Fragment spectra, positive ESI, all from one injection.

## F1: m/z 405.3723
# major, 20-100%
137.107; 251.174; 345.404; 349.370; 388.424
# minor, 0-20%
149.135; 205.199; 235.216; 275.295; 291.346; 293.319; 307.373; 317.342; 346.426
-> Tentative composition C27H49O2+. A better scan would help confirm this. Some main peaks are unassigned, so the spectrum may be mixed. Observed at 26.7 min.

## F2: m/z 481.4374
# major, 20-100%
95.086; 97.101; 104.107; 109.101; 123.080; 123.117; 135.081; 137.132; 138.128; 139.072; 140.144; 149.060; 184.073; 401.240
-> Small ions: 140.144 C9H18N+, 138.128 C9H16N+, 137.132 C10H17+, 135.081 C9H11O+, 123.117 C9H15+, 109.101 C8H13+, 104.107 C5H14NO+, 97.101 C7H13+, 95.086 C7H11+. Commonly read as 104.107 (choline), though other structures fit. Observed at 26.2 min.

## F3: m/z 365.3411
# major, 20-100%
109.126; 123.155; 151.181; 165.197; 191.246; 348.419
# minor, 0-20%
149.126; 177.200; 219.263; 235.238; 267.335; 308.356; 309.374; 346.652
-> Composition C24H45O2+; not identified further. A better scan would help confirm this. Some main peaks are unassigned, so the spectrum may be mixed. Observed at 27.3 min.

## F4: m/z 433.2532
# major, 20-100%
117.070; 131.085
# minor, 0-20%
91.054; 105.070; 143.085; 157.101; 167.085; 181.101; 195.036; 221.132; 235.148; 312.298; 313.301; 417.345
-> Small ions: 157.101 C12H13+, 131.085 C10H11+, 117.070 C9H9+, 91.054 C7H7+. Ranked ion formulas (unconfirmed): C20H37N2O8+ 0.18. Observed at 26.1 min.

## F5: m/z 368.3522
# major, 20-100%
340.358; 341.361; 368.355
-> Likely formula C23H45NO2 ([M+H]+, ion C23H46NO2+). Observed at 27.3 min.
Peak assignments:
  368.355 C23H46NO2+ precursor
  340.358 C22H46NO+ (loss of CO)
Chance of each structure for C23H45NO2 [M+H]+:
  CCCCCCCCCCCCCCCCCCCCCC(=O)NC=O (in silico) 10%
  other 90%

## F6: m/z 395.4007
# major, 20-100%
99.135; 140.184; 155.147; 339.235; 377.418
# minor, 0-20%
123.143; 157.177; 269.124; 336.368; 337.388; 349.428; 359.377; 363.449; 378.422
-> Tentative composition C25H51N2O+. A better scan would help confirm this. Some main peaks are unassigned, so the spectrum may be mixed. Observed at 27.3 min.

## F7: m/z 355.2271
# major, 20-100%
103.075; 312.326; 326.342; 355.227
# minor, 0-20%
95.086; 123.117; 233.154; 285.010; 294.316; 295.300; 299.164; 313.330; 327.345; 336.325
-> Tentative composition C23H31O3+. A better scan would help confirm this. Observed at 26.8 min.

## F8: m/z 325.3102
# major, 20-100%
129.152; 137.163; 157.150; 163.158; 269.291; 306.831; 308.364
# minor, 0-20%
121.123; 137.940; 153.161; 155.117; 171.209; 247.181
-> Composition C21H41O2+; not identified further. A better scan would help confirm this. Some main peaks are unassigned, so the spectrum may be mixed. Observed at 27.8 min.

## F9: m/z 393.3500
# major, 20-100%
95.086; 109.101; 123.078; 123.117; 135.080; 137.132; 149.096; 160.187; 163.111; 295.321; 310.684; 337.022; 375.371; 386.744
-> Small ions: 123.117 C9H15+, 109.101 C8H13+, 95.086 C7H11+. Observed at 27.7 min.

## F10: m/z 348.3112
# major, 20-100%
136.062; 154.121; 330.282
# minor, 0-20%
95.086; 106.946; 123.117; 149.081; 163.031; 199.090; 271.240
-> Small ions: 123.117 C9H15+, 95.086 C7H11+. Observed at 26.1 min.

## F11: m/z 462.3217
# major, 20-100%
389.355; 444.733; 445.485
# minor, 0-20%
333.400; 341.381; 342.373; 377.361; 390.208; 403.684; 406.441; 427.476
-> Tentative composition C27H44NO5+. A better scan would help confirm this. Some main peaks are unassigned, so the spectrum may be mixed. Observed at 27.1 min.

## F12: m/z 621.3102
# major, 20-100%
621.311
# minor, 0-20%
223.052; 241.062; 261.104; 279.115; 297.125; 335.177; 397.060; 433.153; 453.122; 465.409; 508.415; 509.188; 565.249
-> Tentative composition C33H51O7P2+. Observed at 27.2 min.
Peak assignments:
  621.311 C33H51O7P2+ precursor
  565.249 C29H43O7P2+ (loss of C4H8)
  509.188 C25H35O7P2+
  453.122 C21H27O7P2+
  433.153 C19H31O7P2+
  335.177 C19H28O3P+
  297.125 C15H22O4P+
  279.115 C15H20O3P+
  241.062 C11H14O4P+
  223.052 C11H12O3P+
Chance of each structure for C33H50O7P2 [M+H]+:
  CC(C)(C)c1ccc(OP2OCC3(CO2)COP(=O)(Oc2ccc(C(C)(C)C)cc2C(C)(C)C)OC3)c(C(C)(C)C)c1 11%
  CC(C)(C)c1ccc(OP2(=O)OCC3(CO2)COP(=O)(c2ccc(C(C)(C)C)cc2C(C)(C)C)OC3)c(C(C)(C)C)c1 (in silico) 3%
  other 86%

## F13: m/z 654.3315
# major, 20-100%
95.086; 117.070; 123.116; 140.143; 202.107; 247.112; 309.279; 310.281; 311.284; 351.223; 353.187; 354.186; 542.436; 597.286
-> Small ions: 140.143 C9H18N+, 123.116 C9H15+, 117.070 C9H9+, 95.086 C7H11+. Observed at 26.8 min.

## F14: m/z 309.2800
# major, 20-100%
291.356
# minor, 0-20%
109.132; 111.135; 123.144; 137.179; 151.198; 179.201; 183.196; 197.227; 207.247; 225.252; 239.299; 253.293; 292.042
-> Composition C20H37O2+; not identified further. A better scan would help confirm this. Some main peaks are unassigned, so the spectrum may be mixed. Observed at 26.7 min.

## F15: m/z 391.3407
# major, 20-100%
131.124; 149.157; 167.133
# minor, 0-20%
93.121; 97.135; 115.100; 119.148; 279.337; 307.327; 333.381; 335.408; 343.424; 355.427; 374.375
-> Composition C22H47O5+; not identified further. A better scan would help confirm this. Some main peaks are unassigned, so the spectrum may be mixed. Observed at 27.5 min.

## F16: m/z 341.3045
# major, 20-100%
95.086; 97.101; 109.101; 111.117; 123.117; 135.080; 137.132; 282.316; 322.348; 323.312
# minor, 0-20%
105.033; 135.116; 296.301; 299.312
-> Likely formula C21H40O3 ([M+H]+, ion C21H41O3+). Observed at 27.7 min.
Peak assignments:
  137.132 C10H17+
  135.116 C10H15+
  135.080 C9H11O+
  123.117 C9H15+
  111.117 C8H15+
  109.101 C8H13+
  97.101 C7H13+
  95.086 C7H11+

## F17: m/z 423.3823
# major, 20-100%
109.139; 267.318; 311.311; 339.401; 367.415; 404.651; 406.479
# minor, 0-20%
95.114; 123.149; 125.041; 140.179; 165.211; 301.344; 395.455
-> Composition C27H51O3+; not identified further. A better scan would help confirm this. Some main peaks are unassigned, so the spectrum may be mixed. Observed at 27.1 min.

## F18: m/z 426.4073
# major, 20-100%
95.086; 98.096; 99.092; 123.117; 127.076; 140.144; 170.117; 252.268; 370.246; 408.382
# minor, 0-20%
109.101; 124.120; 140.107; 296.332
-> Small ions: 140.144 C9H18N+, 127.076 C7H11O2+, 123.117 C9H15+, 109.101 C8H13+, 99.092 C5H11N2+, 98.096 C6H12N+, 95.086 C7H11+. Observed at 27.3 min.

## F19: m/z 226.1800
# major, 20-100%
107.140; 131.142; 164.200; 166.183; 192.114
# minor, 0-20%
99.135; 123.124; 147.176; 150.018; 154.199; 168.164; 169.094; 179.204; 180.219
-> Composition C13H24NO2+; not identified further. A better scan would help confirm this. Some main peaks are unassigned, so the spectrum may be mixed. Observed at 27.6 min.

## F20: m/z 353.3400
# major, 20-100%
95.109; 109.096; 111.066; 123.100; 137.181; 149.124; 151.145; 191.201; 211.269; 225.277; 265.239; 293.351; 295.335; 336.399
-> Composition C23H45O2+; not identified further. A better scan would help confirm this. Some main peaks are unassigned, so the spectrum may be mixed. Observed at 26.9 min.

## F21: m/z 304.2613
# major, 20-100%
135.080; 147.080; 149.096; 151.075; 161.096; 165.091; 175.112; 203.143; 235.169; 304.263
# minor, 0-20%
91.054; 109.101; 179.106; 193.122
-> Tentative composition C18H35NNaO+. Another ion of the same compound would help confirm this. Observed at 26.1 min.

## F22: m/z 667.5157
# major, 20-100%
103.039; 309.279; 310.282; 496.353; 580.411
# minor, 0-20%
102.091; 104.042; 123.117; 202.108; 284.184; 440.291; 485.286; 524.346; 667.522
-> Reads as inorganic or metal-containing ion. A better scan would help confirm this. Observed at 27.5 min.

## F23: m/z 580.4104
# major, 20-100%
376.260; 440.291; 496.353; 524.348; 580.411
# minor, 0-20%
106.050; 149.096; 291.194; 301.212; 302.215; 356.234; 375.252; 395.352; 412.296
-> Tentative composition C35H54N3O4+. Observed at 26.3 min.
Peak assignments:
  580.411 C35H54N3O4+ precursor
  524.348 C31H46N3O4+ (loss of C4H8)
  496.353 C30H46N3O3+ (loss of C5H8O)
  440.291 C26H38N3O3+
  412.296 C25H38N3O2+
  376.260 C21H34N3O3+
  301.212 C15H29N2O4+

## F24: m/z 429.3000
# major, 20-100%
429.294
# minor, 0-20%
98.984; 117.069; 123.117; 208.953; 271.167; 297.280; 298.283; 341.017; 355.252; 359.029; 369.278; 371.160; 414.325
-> Precursor loses C2H4O2 to 369.278. Small ions: 123.117 C9H15+, 117.069 C9H9+. Observed at 27.7 min.

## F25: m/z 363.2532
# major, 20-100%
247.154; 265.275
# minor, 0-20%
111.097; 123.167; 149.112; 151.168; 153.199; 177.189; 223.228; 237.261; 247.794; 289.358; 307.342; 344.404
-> Composition C22H35O4+; not identified further. A better scan would help confirm this. Some main peaks are unassigned, so the spectrum may be mixed. Observed at 27.6 min.

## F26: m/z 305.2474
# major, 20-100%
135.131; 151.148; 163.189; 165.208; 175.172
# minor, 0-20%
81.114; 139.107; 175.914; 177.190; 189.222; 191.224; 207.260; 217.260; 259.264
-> Composition C20H33O2+; not identified further. A better scan would help confirm this. Some main peaks are unassigned, so the spectrum may be mixed. Observed at 27.5 min.

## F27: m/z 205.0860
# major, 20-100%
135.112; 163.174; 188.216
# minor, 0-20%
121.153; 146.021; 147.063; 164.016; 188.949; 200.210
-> Composition C12H13O3+; not identified further. A better scan would help confirm this. Some main peaks are unassigned, so the spectrum may be mixed. Observed at 26.6 min.

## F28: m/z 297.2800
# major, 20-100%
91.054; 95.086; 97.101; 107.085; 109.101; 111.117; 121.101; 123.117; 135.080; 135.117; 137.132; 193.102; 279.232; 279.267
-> Likely formula C19H36O2 ([M+H]+, ion C19H37O2+). Observed at 27.2 min.
Peak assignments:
  279.267 C19H35O+ (loss of H2O)
  137.132 C10H17+
  135.117 C10H15+
  123.117 C9H15+
  121.101 C9H13+
  111.117 C8H15+
  109.101 C8H13+
  107.085 C8H11+
  97.101 C7H13+
  95.086 C7H11+
  91.054 C7H7+

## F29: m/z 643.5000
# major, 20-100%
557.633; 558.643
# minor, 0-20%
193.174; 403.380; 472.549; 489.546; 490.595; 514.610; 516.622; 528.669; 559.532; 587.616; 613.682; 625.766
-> Reads as inorganic or metal-containing ion. A better scan would help confirm this. Observed at 27.1 min.

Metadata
Sample origin: Homo sapiens
MS platform: LTQ Orbitrap Velos
Run details: time: 48 h; material: primary human airway epithelial cells; method: lipidomics LC-MS/MS positive mode, HSS T3 column, LTQ Orbitrap Velos; treatment: mock infection
Project: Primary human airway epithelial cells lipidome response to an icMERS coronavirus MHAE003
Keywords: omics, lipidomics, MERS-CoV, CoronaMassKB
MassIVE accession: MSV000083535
